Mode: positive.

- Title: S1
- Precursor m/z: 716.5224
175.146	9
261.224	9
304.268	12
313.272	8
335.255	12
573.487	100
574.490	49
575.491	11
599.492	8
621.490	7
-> Tentatively CCC=CCC=CCC=CCCCCCCCC(=O)OC(COC(=O)CCCCCCCCCCCCCCC)COP(=O)(O)OCC or a related isomer (C39H71O8P, [M+NH4]+). Class: Glycerophospholipids. It comes off at 10.1 min.
Ranked candidates for C39H71O8P [M+NH4]+: 53% CCC=CCC=CCC=CCCCCCCCC(=O)OC(COC(=O)CCCCCCCCCCCCCCC)COP(=O)(O)OCC; 4% CCC=CCC=CCC=CCCCCCCCC(=O)OCC(COP(=O)(O)OCC)OC(=O)CCCCCCCCCCCCCCC (in silico); 43% none of these
Assigned peaks: 573.487 C37H65O4+ (C2H10NO4P lost)

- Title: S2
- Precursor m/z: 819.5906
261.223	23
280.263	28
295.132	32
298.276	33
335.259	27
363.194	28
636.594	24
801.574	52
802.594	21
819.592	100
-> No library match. No confident formula. It comes off at 10.0 min.

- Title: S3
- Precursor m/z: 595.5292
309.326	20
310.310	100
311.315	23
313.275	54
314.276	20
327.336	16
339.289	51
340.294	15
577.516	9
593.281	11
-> The ion is C37H71O5+. Some main peaks are unassigned, so the spectrum may be mixed. It comes off at 9.5 min.

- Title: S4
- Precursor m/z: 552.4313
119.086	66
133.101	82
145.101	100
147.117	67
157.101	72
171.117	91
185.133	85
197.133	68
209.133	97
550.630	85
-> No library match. No confident formula. Low-mass fragments fit 171.117 C13H15+, 157.101 C12H13+, 147.117 C11H15+, 145.101 C11H13+, 133.101 C10H13+, 119.086 C9H11+. It comes off at 9.7 min.

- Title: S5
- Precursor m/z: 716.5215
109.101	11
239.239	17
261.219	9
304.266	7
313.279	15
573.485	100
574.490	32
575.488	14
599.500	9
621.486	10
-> Ion formula probably C39H75NO8P+. A better scan would help confirm this. It comes off at 10.0 min.

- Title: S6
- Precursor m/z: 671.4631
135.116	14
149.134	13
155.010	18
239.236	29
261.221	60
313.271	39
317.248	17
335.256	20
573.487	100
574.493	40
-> Likely the lipid PA 34:3 (C37H67O8P, [M+H]+). A better scan would help confirm this. It comes off at 10.1 min.
Assigned peaks: 573.487 C37H65O4+ (H3PO4 lost); 317.248 C21H33O2+; 261.221 C18H29O+; 155.010 C3H8O5P+; 149.134 C11H17+

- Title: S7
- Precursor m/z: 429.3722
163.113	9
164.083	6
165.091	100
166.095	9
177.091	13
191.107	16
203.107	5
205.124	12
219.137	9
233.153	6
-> C29H49O2+; most likely C29H48O2 as [M+H]+. No structure assigned. Class: Prenol lipids. It comes off at 9.8 min.
Ranked candidates for C29H48O2 [M+H]+: 30% C=C(C)CCCC(C)CCCC(C)CCCC1(C)CCc2c(C)c(O)c(C)c(C)c2O1; 3% C=C(C)C(CCC(C)CCCC(C)C)CCC1(C)CCc2c(C)c(O)c(C)c(C)c2O1; 67% none of these
Assigned peaks: 233.153 C15H21O2+ (C14H28 lost); 203.107 C13H15O2+; 191.107 C12H15O2+; 177.091 C11H13O2+; 165.091 C10H13O2+

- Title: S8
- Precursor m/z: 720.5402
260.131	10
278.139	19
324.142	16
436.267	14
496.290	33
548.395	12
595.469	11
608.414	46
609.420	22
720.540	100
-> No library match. No confident formula. It comes off at 9.8 min.

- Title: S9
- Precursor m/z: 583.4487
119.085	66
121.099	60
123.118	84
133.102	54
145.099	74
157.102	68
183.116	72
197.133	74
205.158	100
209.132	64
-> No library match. No confident formula. Low-mass fragments fit 133.102 C10H13+, 123.118 C9H15+, 119.085 C9H11+. It comes off at 9.6 min.

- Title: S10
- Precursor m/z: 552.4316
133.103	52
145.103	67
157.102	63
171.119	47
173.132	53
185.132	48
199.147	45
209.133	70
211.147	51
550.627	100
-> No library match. No confident formula. Low-mass fragments fit 173.132 C13H17+, 157.102 C12H13+. It comes off at 9.7 min.

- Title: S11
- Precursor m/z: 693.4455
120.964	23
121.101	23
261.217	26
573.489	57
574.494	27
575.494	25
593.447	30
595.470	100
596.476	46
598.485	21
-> Likely the lipid PA 34:3 (C37H67O8P, [M+Na]+). It comes off at 9.9 min.
Assigned peaks: 595.470 C37H64NaO4+ (H3PO4 lost); 121.101 C9H13+

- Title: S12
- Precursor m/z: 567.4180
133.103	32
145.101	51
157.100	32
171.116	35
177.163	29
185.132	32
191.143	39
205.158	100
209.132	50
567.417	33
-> Ion formula probably C40H55O2+. A better scan would help confirm this. It comes off at 9.7 min.
Assigned peaks: 567.417 precursor; 209.132 C16H17+; 205.158 C14H21O+; 191.143 C13H19O+; 145.101 C11H13+

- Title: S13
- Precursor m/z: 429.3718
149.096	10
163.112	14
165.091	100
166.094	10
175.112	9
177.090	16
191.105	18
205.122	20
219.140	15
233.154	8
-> The ion is C29H49O2+. A better scan would help confirm this. It comes off at 9.9 min.
Assigned peaks: 233.154 C15H21O2+ (C14H28 lost); 205.122 C13H17O2+; 175.112 C12H15O+; 165.091 C10H13O2+; 163.112 C11H15O+; 149.096 C10H13O+

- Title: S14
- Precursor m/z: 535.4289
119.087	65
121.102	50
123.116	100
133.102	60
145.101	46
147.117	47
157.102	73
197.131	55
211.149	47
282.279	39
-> Ion formula probably C40H55+. It comes off at 9.7 min.
Assigned peaks: 211.149 C16H19+; 157.102 C12H13+; 147.117 C11H15+; 145.101 C11H13+; 133.102 C10H13+; 123.116 C9H15+; 121.102 C9H13+

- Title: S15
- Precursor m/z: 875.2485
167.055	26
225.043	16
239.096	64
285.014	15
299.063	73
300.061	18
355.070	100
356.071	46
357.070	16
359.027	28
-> Reads as siloxane background ion. It comes off at 10.3 min.

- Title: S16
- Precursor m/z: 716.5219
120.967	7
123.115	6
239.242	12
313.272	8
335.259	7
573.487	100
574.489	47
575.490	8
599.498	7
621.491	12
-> Tentatively CCC=CCC=CCC=CCCCCCCCC(=O)OC(COC(=O)CCCCCCCCCCCCCCC)COP(=O)(O)OCC or a related isomer (C39H71O8P, [M+NH4]+). Class: Glycerophospholipids. It comes off at 10.0 min.
Ranked candidates for C39H71O8P [M+NH4]+: 54% CCC=CCC=CCC=CCCCCCCCC(=O)OC(COC(=O)CCCCCCCCCCCCCCC)COP(=O)(O)OCC; 4% CCC=CCC=CCC=CCCCCCCCC(=O)OCC(COP(=O)(O)OCC)OC(=O)CCCCCCCCCCCCCCC (in silico); 42% none of these
Assigned peaks: 621.491 C37H68NO4P+•; 573.487 C37H65O4+ (C2H10NO4P lost); 335.259 C21H35O3+

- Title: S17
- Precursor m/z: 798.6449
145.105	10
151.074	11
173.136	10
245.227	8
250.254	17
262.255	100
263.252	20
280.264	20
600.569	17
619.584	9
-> The ion is C46H88NO9+. It comes off at 10.2 min.

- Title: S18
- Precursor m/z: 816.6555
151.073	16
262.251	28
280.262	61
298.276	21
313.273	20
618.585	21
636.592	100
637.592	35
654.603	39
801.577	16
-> C46H90NO10+; most likely C46H89NO10 as [M+H]+. No structure assigned. Class: Sphingolipids. It comes off at 9.9 min.
Assigned peaks: 654.603 C40H80NO5+ (C6H10O5 lost); 637.592 C44H77O2+ (C2H13NO8 lost); 636.592 C40H78NO4+ (C6H12O6 lost); 618.585 C40H76NO3+ (C6H14O7 lost); 313.273 C19H37O3+; 298.276 C18H36NO2+

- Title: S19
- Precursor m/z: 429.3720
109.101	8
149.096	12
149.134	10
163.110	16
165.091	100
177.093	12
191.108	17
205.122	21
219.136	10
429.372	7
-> The ion is C29H49O2+. A better scan would help confirm this. It comes off at 9.7 min.
Assigned peaks: 429.372 precursor; 205.122 C13H17O2+; 165.091 C10H13O2+; 149.096 C10H13O+; 109.101 C8H13+

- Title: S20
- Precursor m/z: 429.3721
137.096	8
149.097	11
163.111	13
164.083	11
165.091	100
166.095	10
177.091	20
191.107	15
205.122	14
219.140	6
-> C29H49O2+; most likely C29H48O2 as [M+H]+. No structure assigned. Class: Prenol lipids. It comes off at 9.7 min.
Ranked candidates for C29H48O2 [M+H]+: 30% C=C(C)CCCC(C)CCCC(C)CCCC1(C)CCc2c(C)c(O)c(C)c(C)c2O1; 3% C=C(C)C(CCC(C)CCCC(C)C)CCC1(C)CCc2c(C)c(O)c(C)c(C)c2O1; 67% none of these
Assigned peaks: 205.122 C13H17O2+; 191.107 C12H15O2+; 177.091 C11H13O2+; 165.091 C10H13O2+; 164.083 C10H12O2+•; 163.111 C11H15O+; 149.097 C10H13O+; 137.096 C9H13O+

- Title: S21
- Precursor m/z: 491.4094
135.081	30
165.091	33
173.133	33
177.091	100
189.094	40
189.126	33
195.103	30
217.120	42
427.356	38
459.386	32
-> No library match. No confident formula. Precursor loses CH4O to 459.386. Low-mass fragments fit 173.133 C13H17+, 135.081 C9H11O+. It comes off at 10.0 min.

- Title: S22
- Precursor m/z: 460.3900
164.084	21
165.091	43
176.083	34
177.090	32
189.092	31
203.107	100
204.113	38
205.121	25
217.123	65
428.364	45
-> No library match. Candidate ion formulas, none certain: C28H50N3O2+ (score 0.18, explains 94%). Precursor loses CH4O to 428.364. It comes off at 9.8 min.

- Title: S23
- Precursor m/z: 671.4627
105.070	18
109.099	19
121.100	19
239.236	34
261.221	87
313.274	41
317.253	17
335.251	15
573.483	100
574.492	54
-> The ion is C37H68O8P+. A better scan would help confirm this. It comes off at 10.1 min.

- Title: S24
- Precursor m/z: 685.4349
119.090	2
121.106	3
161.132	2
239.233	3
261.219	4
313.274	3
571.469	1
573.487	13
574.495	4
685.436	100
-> The ion is C42H63NaO4P+. This ion alone may not settle the call. It comes off at 10.3 min.

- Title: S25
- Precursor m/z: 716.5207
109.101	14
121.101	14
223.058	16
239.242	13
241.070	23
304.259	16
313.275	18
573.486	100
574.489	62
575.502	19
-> C39H75NO8P+; most likely C39H71O8P as [M+NH4]+. No structure assigned. Class: Glycerophospholipids. It comes off at 9.9 min.
Assigned peaks: 575.502 C37H67O4+ (C2H8NO4P lost); 573.486 C37H65O4+ (C2H10NO4P lost); 313.275 C19H37O3+; 121.101 C9H13+; 109.101 C8H13+

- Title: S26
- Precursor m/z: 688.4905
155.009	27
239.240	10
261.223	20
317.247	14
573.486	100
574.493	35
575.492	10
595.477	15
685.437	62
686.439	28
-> The ion is C37H71NO8P+. It comes off at 10.2 min.

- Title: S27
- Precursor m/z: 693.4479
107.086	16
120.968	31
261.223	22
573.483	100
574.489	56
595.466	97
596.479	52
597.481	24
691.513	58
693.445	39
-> Ion formula probably C37H67NaO8P+. This ion alone may not settle the call. It comes off at 9.9 min.

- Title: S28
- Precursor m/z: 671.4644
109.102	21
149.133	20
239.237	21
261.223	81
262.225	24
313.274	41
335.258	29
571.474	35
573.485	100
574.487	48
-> The ion is C37H68O8P+. This ion alone may not settle the call. It comes off at 9.8 min.

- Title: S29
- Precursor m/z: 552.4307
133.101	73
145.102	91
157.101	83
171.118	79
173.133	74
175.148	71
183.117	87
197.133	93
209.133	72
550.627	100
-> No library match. No confident formula. Low-mass fragments fit 173.133 C13H17+, 171.118 C13H15+, 157.101 C12H13+, 145.102 C11H13+, 133.101 C10H13+. It comes off at 9.8 min.

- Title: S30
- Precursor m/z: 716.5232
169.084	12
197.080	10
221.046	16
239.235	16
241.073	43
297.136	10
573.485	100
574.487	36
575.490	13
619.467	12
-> Ion formula probably C39H75NO8P+. Class: Glycerophospholipids. It comes off at 9.9 min.
Assigned peaks: 619.467 C34H68O7P+ (C5H7NO lost); 573.485 C37H65O4+ (C2H10NO4P lost); 241.073 C14H11NO3+•

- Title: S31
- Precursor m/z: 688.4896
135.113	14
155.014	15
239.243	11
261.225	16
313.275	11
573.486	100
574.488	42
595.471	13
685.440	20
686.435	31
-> The ion is C37H71NO8P+. It comes off at 10.3 min.

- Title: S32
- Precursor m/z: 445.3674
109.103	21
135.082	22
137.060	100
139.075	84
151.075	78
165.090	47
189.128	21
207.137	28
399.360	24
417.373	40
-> Ion formula probably C29H49O3+. It comes off at 9.6 min.
Assigned peaks: 417.373 C28H49O2+ (CO lost); 207.137 C13H19O2+; 189.128 C13H17O+; 165.090 C10H13O2+; 151.075 C9H11O2+; 139.075 C8H11O2+; 137.060 C8H9O2+

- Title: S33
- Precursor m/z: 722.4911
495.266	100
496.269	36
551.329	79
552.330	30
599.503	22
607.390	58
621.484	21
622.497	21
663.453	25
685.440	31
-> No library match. No confident formula. It comes off at 10.3 min.

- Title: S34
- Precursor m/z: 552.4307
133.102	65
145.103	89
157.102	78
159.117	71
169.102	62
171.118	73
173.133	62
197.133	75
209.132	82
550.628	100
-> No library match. No confident formula. Low-mass fragments fit 173.133 C13H17+, 169.102 C13H13+, 159.117 C12H15+, 157.102 C12H13+, 133.102 C10H13+. It comes off at 9.8 min.

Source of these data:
Sample origin: Acer (maple)
Instrument: maXis
Extract: dichloromethane-methanol (2:1)
Method: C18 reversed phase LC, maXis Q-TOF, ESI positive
Material: maple leaves
Title: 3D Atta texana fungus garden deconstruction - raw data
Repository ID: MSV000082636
